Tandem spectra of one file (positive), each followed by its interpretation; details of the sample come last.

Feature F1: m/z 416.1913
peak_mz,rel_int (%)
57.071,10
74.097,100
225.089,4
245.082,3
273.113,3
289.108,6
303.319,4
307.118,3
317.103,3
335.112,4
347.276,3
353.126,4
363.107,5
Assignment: Formula candidates: C19H30NO9+ (52% of fragment height). Assuming C19H30NO9+: main product ions: 289.108 C16H17O5+, 57.071 C4H9+. It comes off at 146 s.

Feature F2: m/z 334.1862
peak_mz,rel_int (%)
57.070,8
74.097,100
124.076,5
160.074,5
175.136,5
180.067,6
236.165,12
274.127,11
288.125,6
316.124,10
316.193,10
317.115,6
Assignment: Formula candidates: C15H28NO7+ (57% of fragment height). Assuming C15H28NO7+: assigned ions: 236.165 C14H22NO2+, 180.067 C9H10NO3+, 124.076 C7H10NO+, 74.097 C4H12N+, 57.070 C4H9+. It comes off at 135 s.

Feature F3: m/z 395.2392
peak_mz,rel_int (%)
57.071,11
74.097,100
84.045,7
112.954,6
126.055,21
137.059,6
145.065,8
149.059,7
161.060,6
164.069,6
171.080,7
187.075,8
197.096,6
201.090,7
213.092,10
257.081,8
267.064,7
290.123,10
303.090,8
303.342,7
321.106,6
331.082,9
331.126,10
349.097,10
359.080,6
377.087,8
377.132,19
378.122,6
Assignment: Fragments with one fitting formula: 126.055 C6H8NO2+, 84.045 C4H6NO+, 74.097 C4H12N+. It comes off at 106 s.

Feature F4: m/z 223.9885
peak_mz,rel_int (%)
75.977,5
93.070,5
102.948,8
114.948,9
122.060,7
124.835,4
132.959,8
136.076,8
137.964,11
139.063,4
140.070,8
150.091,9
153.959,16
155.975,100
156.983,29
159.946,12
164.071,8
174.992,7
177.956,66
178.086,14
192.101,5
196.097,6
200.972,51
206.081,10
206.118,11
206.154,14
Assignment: Likely inorganic or metal-containing ion. It comes off at 90 s.

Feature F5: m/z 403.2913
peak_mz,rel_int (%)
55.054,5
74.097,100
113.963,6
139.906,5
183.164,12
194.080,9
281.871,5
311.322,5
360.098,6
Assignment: Formula candidates: C19H39N4O5+ (50% of fragment height). Fragments with one fitting formula: 74.097 C4H12N+. It comes off at 76 s.

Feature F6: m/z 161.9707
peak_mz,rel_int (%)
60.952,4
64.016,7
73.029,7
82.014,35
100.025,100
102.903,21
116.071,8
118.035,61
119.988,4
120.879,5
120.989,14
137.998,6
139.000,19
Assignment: Losses from the precursor: SO3 to 82.014. It comes off at 45 s.

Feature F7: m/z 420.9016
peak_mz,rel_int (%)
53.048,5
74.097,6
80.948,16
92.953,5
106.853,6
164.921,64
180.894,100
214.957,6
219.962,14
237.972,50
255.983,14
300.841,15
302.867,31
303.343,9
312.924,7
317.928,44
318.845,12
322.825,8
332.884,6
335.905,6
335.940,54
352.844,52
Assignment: Likely inorganic or metal-containing ion. It comes off at 47 s.

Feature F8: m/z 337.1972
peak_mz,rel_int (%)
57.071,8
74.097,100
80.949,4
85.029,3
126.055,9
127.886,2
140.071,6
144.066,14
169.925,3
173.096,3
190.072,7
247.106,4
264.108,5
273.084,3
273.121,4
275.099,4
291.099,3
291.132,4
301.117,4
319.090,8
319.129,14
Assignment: Formula candidates: C14H29N2O7+ (62% of fragment height). Fragments with one fitting formula: 144.066 C6H10NO3+, 126.055 C6H8NO2+, 74.097 C4H12N+. It comes off at 67 s.

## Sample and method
Source given for the study: environmental samples
Mass spectrometer: Q Exactive
Preparation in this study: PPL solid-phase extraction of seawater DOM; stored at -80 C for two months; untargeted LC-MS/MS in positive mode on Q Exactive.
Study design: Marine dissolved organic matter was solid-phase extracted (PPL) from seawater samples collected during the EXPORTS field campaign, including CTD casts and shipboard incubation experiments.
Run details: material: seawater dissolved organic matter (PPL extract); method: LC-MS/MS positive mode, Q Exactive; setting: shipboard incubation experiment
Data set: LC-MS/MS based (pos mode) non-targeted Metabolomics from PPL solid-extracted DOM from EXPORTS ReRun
